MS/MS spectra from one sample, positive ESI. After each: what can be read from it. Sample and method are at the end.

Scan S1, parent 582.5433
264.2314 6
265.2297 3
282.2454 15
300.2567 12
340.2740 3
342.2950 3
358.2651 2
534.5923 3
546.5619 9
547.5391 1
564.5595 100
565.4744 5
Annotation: Composition C36H72NO4+; not identified further. A better scan would help confirm this. Much of the strong signal is not assigned to this ion. RT 21.4 min.

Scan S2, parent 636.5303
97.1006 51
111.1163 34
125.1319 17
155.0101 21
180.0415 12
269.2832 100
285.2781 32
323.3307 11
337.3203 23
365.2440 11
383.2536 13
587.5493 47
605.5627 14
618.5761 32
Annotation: Likely the lipid PE O-30:0 (C35H74NO6P, [M+H]+). Confidence 0.89. RT 21.4 min.
Assigned peaks: 97.1006 C7H13+; 111.1163 C8H15+; 125.1319 C9H17+; 155.0101 C3H8O5P+; 180.0415 C5H11NO4P+; 269.2832 C18H37O+; 285.2781 C18H37O2+; 323.3307 C22H43O+; 365.2440 C18H38O5P+; 383.2536 C18H40O6P+

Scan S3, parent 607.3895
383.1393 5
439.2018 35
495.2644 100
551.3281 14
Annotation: Ion C38H56O4P+, likely [M+H]+ of C38H55O4P; structure open. Class: Organic phosphoric acids and derivatives. Confidence 0.88. RT 21.5 min.
Ranked candidates for C38H55O4P [M+H]+: 16% CC(C)(C)c1ccc(OP(=O)(Oc2ccc(C(C)(C)C)cc2C(C)(C)C)Oc2ccc(C(C)(C)C)cc2C(C)(C)C)cc1 (in silico); 4% (2-tert-butylphenyl) bis(2,4-ditert-butylphenyl) phosphate, CC(C)(C)c1ccc(OP(=O)(Oc2ccccc2C(C)(C)C)Oc2ccc(C(C)(C)C)cc2C(C)(C)C)c(C(C)(C)C)c1; 80% other
Assigned peaks: 383.1393 C22H24O4P+; 439.2018 C26H32O4P+; 495.2644 C30H40O4P+; 551.3281 C34H48O4P+ (C4H8 lost)

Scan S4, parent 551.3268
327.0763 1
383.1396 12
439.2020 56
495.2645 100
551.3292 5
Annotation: Ion C34H48O4P+, likely [M+H]+ of C34H47O4P; structure open. Confidence 0.75. RT 21.6 min.
Ranked candidates for C34H47O4P [M+H]+: 28% bis(2,4-ditert-butylphenyl) phenyl phosphate, CC(C)(C)c1ccc(OP(=O)(Oc2ccccc2)Oc2ccc(C(C)(C)C)cc2C(C)(C)C)c(C(C)(C)C)c1; 3% CC(C)(C)c1ccc(OP(=O)(Oc2ccc(C(C)(C)C)cc2)Oc2ccc(C(C)(C)C)cc2C(C)(C)C)cc1 (in silico); 69% other
Assigned peaks: 383.1396 C22H24O4P+; 439.2020 C26H32O4P+; 495.2645 C30H40O4P+ (C4H8 lost); 551.3292 precursor

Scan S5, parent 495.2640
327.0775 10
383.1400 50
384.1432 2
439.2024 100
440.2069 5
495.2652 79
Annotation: [M+H]+ of C30H39O4P; best candidate, uncertain: tris(4-tert-butylphenyl) phosphate, CC(C)(C)c1ccc(OP(=O)(Oc2ccc(C(C)(C)C)cc2)Oc2ccc(C(C)(C)C)cc2)cc1. Class: Organic phosphoric acids and derivatives. Confidence 0.54. RT 21.6 min.
Ranked candidates for C30H39O4P [M+H]+: 54% tris(4-tert-butylphenyl) phosphate, CC(C)(C)c1ccc(OP(=O)(Oc2ccc(C(C)(C)C)cc2)Oc2ccc(C(C)(C)C)cc2)cc1; 9% Tris(tert-butylphenyl) phosphate, CC(C)(C)c1ccccc1OP(=O)(Oc1ccccc1C(C)(C)C)Oc1ccccc1C(C)(C)C; 6% tris[4-(2-methylpropyl)phenyl] phosphate, CC(C)Cc1ccc(OP(=O)(Oc2ccc(CC(C)C)cc2)Oc2ccc(CC(C)C)cc2)cc1; 31% other
Assigned peaks: 327.0775 C18H16O4P+; 383.1400 C22H24O4P+; 439.2024 C26H32O4P+ (C4H8 lost); 495.2652 precursor

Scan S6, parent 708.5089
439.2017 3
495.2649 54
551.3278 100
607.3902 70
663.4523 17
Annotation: Losses from the precursor: C2H7N to 663.4523. Tentative formulas, best first: C44H71NO4P+, score 0.12. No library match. RT 21.6 min.

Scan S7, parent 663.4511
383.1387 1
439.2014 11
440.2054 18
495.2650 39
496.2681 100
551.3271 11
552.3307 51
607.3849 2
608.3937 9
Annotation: [M+H]+ of C42H63O4P, probably Tris(2,4-di-tert-butylphenyl)phosphate, CC(C)(C)c1ccc(OP(=O)(Oc2ccc(C(C)(C)C)cc2C(C)(C)C)Oc2ccc(C(C)(C)C)cc2C(C)(C)C)c(C(C)(C)C)c1. Much of the strong signal is not assigned to this ion. RT 21.6 min.

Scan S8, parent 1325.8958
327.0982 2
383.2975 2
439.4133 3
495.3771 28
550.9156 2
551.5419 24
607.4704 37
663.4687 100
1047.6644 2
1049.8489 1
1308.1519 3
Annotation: Tentative composition C84H127O8P2+. Another ion of the same compound would help confirm this. Much of the strong signal is not assigned to this ion. RT 21.7 min.

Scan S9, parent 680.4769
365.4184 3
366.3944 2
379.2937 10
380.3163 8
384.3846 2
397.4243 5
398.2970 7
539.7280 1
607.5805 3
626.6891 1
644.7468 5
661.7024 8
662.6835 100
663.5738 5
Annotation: Tentative composition C42H67NO4P+. Another ion of the same compound would help confirm this. Much of the strong signal is not assigned to this ion. RT 21.7 min.

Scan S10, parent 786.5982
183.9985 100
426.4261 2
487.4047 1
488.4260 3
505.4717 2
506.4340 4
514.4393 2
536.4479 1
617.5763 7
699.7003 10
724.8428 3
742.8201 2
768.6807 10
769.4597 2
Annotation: Tentative composition C44H85NO8P+. RT 21.7 min.

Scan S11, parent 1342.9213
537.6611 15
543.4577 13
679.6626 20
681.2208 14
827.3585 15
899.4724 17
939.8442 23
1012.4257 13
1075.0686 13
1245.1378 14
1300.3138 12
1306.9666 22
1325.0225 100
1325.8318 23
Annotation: Composition C84H130NO8P2+; not identified further. Another ion of the same compound would help confirm this. Much of the strong signal is not assigned to this ion. RT 21.8 min.

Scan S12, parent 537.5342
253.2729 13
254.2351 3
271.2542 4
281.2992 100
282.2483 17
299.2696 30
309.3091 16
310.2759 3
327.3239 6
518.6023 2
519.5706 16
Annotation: Composition C34H69N2O2+; not identified further. A better scan would help confirm this. Much of the strong signal is not assigned to this ion. RT 21.8 min.

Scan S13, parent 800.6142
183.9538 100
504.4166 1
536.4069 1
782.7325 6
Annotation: Tentative composition C45H87NO8P+. A better scan would help confirm this. RT 21.8 min.

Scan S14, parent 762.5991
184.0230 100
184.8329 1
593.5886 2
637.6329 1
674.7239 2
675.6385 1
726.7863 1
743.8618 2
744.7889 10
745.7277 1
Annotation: Tentative composition C42H85NO8P+. A better scan would help confirm this. Confidence 0.70. RT 21.8 min.
Assigned peaks: 184.0230 C7H6NO5+

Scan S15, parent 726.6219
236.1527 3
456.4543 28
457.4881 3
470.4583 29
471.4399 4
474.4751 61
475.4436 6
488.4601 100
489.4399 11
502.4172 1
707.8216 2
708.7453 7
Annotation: Composition C43H84NO7+; not identified further. A better scan would help confirm this. RT 21.9 min.

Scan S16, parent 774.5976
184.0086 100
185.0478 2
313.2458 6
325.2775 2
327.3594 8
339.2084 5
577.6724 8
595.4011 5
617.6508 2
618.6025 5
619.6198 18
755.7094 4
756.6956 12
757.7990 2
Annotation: Tentative composition C43H85NO8P+. RT 21.9 min.

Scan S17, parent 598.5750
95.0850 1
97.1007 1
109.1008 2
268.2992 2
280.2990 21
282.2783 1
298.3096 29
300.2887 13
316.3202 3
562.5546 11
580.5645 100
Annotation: A weak lead: Cer 37:0;O3, C37H75NO4, [M+H]+. Confidence 0.60. RT 21.9 min.
Assigned peaks: 280.2990 C19H38N+; 298.3096 C19H40NO+; 300.2887 C18H38NO2+; 562.5546 C37H72NO2+ (2 H2O lost); 580.5645 C37H74NO3+ (H2O lost)

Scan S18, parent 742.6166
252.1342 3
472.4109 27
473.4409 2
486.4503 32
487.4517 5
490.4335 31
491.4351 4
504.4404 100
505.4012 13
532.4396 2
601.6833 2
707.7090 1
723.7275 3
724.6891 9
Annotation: Composition C43H84NO8+; not identified further. A better scan would help confirm this. RT 22.0 min.

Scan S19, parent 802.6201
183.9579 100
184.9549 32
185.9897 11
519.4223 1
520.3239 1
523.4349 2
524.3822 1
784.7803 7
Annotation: Tentative composition C45H87NO8P+. What was isolated is the M+2 isotope of that ion. RT 22.0 min.

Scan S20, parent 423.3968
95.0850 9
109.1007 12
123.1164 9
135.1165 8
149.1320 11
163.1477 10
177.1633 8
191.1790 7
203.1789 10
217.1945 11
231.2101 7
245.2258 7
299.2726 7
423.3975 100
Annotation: Tentative composition C31H51+. Confidence 0.81. RT 22.0 min.
Assigned peaks: 95.0850 C7H11+; 109.1007 C8H13+; 123.1164 C9H15+; 135.1165 C10H15+; 149.1320 C11H17+; 163.1477 C12H19+; 177.1633 C13H21+; 191.1790 C14H23+; 203.1789 C15H23+; 217.1945 C16H25+; 231.2101 C17H27+; 245.2258 C18H29+; 299.2726 C22H35+; 423.3975 precursor

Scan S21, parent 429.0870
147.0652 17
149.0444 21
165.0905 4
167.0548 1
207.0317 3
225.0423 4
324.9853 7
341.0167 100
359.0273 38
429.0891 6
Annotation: Likely siloxane background ion. Confidence 0.95. RT 22.1 min.

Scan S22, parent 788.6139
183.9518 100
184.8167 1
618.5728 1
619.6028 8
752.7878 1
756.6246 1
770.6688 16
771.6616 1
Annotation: Tentative composition C44H87NO8P+. Much of the strong signal is not assigned to this ion. RT 22.1 min.

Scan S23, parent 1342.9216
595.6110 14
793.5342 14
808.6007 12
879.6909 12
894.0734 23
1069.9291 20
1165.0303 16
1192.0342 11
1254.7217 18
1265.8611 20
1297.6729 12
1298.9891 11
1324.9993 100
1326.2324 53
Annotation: Tentative composition C84H130NO8P2+. Another ion of the same compound would help confirm this. RT 22.2 min.

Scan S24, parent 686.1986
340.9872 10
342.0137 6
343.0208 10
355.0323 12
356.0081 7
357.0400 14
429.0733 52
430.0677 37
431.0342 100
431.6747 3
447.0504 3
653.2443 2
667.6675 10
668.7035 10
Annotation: Likely siloxane background ion. A better scan would help confirm this. Confidence 0.93. RT 22.2 min.

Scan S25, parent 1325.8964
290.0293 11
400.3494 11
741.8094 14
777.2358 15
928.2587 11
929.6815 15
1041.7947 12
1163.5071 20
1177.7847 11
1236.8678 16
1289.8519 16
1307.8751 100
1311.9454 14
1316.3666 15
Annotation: Tentative composition C84H127O8P2+. Another ion of the same compound would help confirm this. RT 22.2 min.

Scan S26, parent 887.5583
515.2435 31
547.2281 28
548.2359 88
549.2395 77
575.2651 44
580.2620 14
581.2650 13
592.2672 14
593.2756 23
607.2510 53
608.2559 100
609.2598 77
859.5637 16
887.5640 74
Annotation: Tentative composition C55H73N4O6+. What was isolated is the M+2 isotope of that ion. RT 22.2 min.

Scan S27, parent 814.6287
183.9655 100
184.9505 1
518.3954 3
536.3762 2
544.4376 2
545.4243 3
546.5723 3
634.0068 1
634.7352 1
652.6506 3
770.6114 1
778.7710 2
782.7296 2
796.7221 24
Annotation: Tentative composition C46H89NO8P+. A better scan would help confirm this. RT 22.2 min.

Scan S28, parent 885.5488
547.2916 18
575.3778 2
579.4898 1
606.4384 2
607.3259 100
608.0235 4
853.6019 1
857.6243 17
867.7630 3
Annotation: Tentatively Pheophytin-b, C=Cc1c(C)c2cc3nc(c4c5[nH]c(cc6nc(cc1[nH]2)C(C=O)=C6CC)c(C)c5C(=O)C4C(=O)OC)C(CCC(=O)OCC=C(C)CCCC(C)CCCC(C)CCCC(C)C)C3C or a related isomer (C55H72N4O6, [M+H]+). Class: Tetrapyrroles and derivatives. A better scan would help confirm this. Confidence 0.61. RT 22.3 min.
Ranked candidates for C55H72N4O6 [M+H]+: 61% Pheophytin-b, C=Cc1c(C)c2cc3nc(c4c5[nH]c(cc6nc(cc1[nH]2)C(C=O)=C6CC)c(C)c5C(=O)C4C(=O)OC)C(CCC(=O)OCC=C(C)CCCC(C)CCCC(C)CCCC(C)C)C3C; 39% other
Assigned peaks: 607.3259 C37H43N4O4+

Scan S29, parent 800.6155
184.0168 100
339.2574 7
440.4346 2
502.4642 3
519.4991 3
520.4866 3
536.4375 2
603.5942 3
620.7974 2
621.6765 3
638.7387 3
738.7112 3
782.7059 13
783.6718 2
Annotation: Tentative composition C45H87NO8P+. A better scan would help confirm this. RT 22.3 min.

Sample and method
Source given for the study: soil microbial community
Instrument: LTQ Orbitrap Velos Pro
Study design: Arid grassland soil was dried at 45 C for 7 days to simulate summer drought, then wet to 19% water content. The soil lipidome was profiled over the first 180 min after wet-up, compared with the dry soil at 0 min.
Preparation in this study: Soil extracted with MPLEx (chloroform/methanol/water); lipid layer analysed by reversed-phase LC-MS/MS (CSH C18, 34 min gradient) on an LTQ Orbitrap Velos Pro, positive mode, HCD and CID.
Sample metadata: treatment: rewetting with water to 19% gravimetric water; method: LC-MS/MS positive mode, reversed-phase lipidomics; time: 20 min after wet-up; material: arid grassland soil
Title: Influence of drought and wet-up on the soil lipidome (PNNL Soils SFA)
